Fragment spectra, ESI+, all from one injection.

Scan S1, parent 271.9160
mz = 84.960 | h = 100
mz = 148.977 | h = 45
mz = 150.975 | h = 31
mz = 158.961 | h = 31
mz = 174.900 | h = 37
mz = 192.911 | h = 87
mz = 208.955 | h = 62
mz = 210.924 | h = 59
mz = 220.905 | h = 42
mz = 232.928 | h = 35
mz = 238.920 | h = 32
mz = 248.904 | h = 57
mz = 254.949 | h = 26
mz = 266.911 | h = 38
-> Likely inorganic or metal-containing ion. (p = 0.80). Elutes at 0.9 min.

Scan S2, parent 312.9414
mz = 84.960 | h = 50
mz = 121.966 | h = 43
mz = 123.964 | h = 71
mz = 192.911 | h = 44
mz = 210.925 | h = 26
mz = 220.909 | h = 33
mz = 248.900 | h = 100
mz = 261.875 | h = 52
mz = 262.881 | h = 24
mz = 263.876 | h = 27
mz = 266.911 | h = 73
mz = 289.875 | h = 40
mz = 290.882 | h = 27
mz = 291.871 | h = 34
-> Likely inorganic or metal-containing ion. (p = 0.80). Elutes at 1.0 min.

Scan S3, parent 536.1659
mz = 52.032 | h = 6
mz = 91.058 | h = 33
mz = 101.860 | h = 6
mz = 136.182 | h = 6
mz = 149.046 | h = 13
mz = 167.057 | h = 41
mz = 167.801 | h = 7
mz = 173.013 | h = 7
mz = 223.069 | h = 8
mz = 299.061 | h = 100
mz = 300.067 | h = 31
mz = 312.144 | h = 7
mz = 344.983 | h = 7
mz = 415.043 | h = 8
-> Likely siloxane background ion. (p = 0.95). Elutes at 0.9 min.

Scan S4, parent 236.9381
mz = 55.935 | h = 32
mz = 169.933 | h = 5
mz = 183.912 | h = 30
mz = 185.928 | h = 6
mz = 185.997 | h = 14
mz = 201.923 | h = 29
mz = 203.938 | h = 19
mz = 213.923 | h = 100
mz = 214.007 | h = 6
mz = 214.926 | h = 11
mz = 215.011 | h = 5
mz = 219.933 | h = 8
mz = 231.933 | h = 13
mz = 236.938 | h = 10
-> Likely inorganic or metal-containing ion. (p = 0.80). Elutes at 0.9 min.

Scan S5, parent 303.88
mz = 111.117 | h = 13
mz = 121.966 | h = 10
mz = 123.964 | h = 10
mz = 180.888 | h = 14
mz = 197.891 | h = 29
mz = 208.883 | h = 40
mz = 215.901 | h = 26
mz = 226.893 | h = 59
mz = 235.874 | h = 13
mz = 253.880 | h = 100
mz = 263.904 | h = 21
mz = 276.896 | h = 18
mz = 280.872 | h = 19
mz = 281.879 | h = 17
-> Likely inorganic or metal-containing ion. (p = 0.80). Elutes at 1.0 min.

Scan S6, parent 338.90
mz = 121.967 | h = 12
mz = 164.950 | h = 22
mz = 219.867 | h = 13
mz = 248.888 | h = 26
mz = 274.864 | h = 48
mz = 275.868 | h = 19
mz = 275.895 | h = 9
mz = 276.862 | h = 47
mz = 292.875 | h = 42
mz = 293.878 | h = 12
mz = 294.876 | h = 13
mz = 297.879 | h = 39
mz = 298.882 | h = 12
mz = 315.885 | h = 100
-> Likely inorganic or metal-containing ion. (p = 0.80). Elutes at 1.0 min.

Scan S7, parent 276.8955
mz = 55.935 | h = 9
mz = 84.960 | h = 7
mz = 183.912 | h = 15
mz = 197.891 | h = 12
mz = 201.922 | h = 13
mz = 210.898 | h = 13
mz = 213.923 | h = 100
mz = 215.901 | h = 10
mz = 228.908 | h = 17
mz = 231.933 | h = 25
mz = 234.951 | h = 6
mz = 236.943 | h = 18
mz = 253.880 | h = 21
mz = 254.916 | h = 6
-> Likely inorganic or metal-containing ion. (p = 0.80). Elutes at 1.1 min.

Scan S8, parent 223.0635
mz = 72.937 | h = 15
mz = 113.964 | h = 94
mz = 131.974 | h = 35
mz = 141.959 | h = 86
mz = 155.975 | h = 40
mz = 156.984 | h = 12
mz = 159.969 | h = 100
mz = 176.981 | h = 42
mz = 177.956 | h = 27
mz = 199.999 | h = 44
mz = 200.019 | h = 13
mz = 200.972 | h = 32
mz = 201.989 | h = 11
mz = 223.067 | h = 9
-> Likely inorganic or metal-containing ion. A better scan would help confirm this. (p = 0.78). Elutes at 1.0 min.

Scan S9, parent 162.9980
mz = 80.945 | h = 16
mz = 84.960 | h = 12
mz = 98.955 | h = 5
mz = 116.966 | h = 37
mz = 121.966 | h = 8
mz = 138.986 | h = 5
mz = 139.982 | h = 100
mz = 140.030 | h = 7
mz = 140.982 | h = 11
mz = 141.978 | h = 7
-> Likely inorganic or metal-containing ion. (p = 0.80). Elutes at 1.0 min.

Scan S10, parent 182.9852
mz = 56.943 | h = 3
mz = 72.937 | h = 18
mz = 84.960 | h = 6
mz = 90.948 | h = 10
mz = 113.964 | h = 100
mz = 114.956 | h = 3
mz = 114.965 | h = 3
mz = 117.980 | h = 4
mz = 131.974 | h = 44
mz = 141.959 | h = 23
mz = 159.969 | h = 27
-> Likely inorganic or metal-containing ion. (p = 0.80). Elutes at 1.1 min.

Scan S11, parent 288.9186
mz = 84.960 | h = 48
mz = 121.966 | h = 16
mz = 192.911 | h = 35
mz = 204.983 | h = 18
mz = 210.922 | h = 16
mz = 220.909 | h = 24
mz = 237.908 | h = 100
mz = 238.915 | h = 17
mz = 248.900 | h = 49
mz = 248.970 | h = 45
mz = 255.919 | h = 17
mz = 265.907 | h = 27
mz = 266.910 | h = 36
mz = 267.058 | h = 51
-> Likely inorganic or metal-containing ion. (p = 0.80). Elutes at 0.9 min.

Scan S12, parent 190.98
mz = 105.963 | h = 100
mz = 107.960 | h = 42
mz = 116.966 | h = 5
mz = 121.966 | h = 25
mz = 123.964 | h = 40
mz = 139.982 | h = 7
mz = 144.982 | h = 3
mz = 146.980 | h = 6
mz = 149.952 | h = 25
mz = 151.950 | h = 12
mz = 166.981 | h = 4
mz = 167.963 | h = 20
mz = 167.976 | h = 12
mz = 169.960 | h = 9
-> Likely inorganic or metal-containing ion. (p = 0.80). Elutes at 1.1 min.

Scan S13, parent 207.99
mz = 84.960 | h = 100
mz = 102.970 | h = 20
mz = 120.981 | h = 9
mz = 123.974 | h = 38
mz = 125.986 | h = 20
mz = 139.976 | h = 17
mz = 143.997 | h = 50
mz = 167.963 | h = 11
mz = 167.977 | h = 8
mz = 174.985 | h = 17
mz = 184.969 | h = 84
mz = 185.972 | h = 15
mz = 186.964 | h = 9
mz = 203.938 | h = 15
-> Likely inorganic or metal-containing ion. (p = 0.80). Elutes at 1.0 min.

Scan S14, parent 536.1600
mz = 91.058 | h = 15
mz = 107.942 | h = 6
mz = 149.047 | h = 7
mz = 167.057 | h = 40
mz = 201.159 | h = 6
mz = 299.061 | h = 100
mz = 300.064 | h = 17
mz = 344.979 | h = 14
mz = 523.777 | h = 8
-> Likely siloxane background ion. (p = 0.95). Elutes at 1.1 min.

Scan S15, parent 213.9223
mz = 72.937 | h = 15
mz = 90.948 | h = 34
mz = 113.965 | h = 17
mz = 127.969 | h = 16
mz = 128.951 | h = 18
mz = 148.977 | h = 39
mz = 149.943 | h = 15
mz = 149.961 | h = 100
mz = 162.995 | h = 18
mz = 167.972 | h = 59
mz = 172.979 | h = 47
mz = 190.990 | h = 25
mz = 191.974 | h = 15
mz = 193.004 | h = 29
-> Likely inorganic or metal-containing ion. (p = 0.80). Elutes at 0.9 min.

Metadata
MS platform: Q Exactive
Study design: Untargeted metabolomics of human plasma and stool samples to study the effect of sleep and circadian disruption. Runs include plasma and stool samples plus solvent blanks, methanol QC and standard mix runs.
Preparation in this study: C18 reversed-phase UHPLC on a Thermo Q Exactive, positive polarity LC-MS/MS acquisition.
Sample metadata: run type: pooled QC; method: C18 RP-UHPLC, positive mode, Q Exactive
Study: ONR HumanStudy
Keywords: Sleep
MassIVE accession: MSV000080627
